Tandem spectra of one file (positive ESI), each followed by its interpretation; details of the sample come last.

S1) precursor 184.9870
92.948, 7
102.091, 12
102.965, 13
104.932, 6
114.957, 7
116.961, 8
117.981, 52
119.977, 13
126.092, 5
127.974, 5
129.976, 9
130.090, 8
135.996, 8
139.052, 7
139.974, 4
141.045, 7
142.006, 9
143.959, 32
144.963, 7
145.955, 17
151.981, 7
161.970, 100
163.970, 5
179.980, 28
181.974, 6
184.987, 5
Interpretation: Likely inorganic or metal-containing ion. Confidence 0.80. tR 12.2 min.

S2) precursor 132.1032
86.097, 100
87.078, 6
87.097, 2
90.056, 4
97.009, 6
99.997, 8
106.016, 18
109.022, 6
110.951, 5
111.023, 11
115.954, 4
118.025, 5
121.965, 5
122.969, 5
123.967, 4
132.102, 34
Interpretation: [M+H]+ of C6H13NO2; a weak lead is Leucine, CC(C)CC(N)C(=O)O or something close to it. Likely class: Carboxylic acids and derivatives. This scan alone may not settle the call. Confidence 0.58. tR 12.2 min.
Chance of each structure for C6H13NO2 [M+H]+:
- 0.58 Leucine, CC(C)CC(N)C(=O)O
- 0.08 Isoleucine, CCC(C)C(N)C(=O)O
- 0.34 not listed
Fragment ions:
- 86.097 C5H12N+ loss of CH2O2
- 132.102 precursor

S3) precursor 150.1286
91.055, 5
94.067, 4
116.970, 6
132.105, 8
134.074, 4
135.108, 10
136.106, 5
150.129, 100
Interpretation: Best ion formula, uncertain: C10H16N+. tR 12.2 min.

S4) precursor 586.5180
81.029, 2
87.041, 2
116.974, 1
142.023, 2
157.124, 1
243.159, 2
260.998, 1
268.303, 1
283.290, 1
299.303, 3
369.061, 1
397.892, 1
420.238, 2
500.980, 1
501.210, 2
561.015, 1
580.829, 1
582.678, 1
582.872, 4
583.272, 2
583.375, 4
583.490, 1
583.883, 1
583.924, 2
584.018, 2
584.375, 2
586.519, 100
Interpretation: The ion is C36H69NNaO3+. Another ion of the same compound would help confirm this. tR 12.2 min.

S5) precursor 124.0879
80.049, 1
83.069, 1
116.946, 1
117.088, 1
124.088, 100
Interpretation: The ion is C6H10N3+. This scan alone may not settle the call. tR 12.2 min.

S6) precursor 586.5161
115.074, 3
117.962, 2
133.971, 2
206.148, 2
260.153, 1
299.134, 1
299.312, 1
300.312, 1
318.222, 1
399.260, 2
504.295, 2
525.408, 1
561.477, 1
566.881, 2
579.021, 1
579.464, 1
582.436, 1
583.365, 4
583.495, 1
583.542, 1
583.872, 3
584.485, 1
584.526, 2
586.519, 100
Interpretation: The ion is C36H69NNaO3+. Another ion of the same compound would help confirm this. tR 12.2 min.

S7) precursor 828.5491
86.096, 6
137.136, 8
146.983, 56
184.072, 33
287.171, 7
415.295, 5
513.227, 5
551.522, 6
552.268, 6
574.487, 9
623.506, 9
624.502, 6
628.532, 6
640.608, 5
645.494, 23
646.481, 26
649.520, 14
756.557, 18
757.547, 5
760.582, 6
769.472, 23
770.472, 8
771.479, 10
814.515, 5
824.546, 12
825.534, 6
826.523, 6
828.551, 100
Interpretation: Best ion formula, uncertain: C46H80NNaO8P+. Likely class: Glycerophospholipids. This scan alone may not settle the call. Confidence 0.90. tR 12.3 min.
Fragment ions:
- 86.096 C5H12N+
- 415.295 C21H45NaO4P+
- 552.268 C26H44NNaO8P+
- 770.472 C42H70NNaO8P+ loss of C4H10
- 828.551 precursor

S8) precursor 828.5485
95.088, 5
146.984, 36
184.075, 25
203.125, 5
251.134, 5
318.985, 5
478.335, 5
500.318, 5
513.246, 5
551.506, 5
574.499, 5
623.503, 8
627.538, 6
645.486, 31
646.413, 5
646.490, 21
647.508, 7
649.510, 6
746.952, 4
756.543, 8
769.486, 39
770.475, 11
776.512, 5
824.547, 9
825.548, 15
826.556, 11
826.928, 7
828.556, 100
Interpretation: Best ion formula, uncertain: C46H80NNaO8P+. This scan alone may not settle the call. Confidence 0.63. tR 12.4 min.
Fragment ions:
- 95.088 C7H11+
- 769.486 C43H71NaO8P+ loss of C3H9N
- 770.475 C42H70NNaO8P+ loss of C4H10
- 828.556 precursor

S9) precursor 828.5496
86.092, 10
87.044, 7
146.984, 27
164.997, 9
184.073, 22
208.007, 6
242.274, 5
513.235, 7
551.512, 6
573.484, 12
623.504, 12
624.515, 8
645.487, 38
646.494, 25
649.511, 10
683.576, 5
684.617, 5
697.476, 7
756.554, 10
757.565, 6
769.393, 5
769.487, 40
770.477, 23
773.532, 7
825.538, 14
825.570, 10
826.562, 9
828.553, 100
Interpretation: Best ion formula, uncertain: C46H80NNaO8P+. This scan alone may not settle the call. Confidence 0.70. tR 12.5 min.
Fragment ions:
- 87.044 C4H7O2+
- 551.512 C35H67O4+
- 769.487 C43H71NaO8P+ loss of C3H9N
- 770.477 C42H70NNaO8P+ loss of C4H10
- 828.553 precursor

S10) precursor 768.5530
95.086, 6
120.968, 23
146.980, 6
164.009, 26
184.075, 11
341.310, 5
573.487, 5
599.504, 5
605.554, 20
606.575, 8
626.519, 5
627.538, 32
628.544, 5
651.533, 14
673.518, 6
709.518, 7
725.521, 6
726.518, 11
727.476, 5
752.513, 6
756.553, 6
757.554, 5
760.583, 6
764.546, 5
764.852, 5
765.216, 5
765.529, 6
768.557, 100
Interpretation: Best ion formula, uncertain: C41H80NNaO8P+. Likely class: Glycerophospholipids. Confidence 0.64. tR 12.5 min.
Fragment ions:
- 95.086 C7H11+
- 120.968 C2H2O4P+
- 164.009 C2H8NNaO4P+
- 627.538 C39H72NaO4+
- 651.533 C36H76O7P+
- 725.521 C39H75NaO8P+ loss of C2H5N
- 768.557 precursor

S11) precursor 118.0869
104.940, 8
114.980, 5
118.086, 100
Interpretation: Best ion formula, uncertain: C5H12NO2+. This scan alone may not settle the call. tR 12.6 min.

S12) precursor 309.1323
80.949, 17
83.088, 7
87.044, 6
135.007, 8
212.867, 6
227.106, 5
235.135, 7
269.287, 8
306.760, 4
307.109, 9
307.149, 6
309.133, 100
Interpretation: Neutral losses: C2H2O3 to 235.135. Low-mass fragments fit 87.044 C4H7O2+, 83.088 C6H11+. tR 12.6 min.

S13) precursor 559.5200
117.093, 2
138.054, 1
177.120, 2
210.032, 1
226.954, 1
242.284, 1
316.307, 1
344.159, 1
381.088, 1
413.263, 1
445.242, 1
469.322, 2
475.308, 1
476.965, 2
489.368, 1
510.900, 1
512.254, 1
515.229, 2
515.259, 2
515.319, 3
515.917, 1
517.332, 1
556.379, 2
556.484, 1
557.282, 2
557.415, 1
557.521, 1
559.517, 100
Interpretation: The ion is C34H68N2NaO2+. Another ion of the same compound would help confirm this. tR 12.6 min.

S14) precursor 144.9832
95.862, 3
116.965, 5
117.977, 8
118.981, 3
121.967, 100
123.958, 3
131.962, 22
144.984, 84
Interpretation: Likely inorganic or metal-containing ion. This scan alone may not settle the call. Confidence 0.78. tR 12.7 min.

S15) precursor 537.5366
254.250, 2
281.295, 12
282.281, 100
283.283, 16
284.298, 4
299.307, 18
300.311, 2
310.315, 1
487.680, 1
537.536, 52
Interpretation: [M+H]+ of C34H68N2O2; a weak lead is N-[2-(hexadecanoylamino)ethyl]hexadecanamide, CCCCCCCCCCCCCCCC(=O)NCCNC(=O)CCCCCCCCCCCCCCC or something close to it. Likely class: Fatty Acyls. Confidence 0.51. tR 12.7 min.
Chance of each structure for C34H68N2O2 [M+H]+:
- 0.40 N-[2-(hexadecanoylamino)ethyl]hexadecanamide, CCCCCCCCCCCCCCCC(=O)NCCNC(=O)CCCCCCCCCCCCCCC
- 0.60 not listed
Fragment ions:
- 281.295 C18H37N2+
- 282.281 C18H36NO+
- 299.307 C18H39N2O+
- 537.536 precursor

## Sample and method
Species: Mus musculus
Instrument: Bruker impact HD (Q-TOF)
This injection: time: embryonic day 17.5; material: fetal brain
Study: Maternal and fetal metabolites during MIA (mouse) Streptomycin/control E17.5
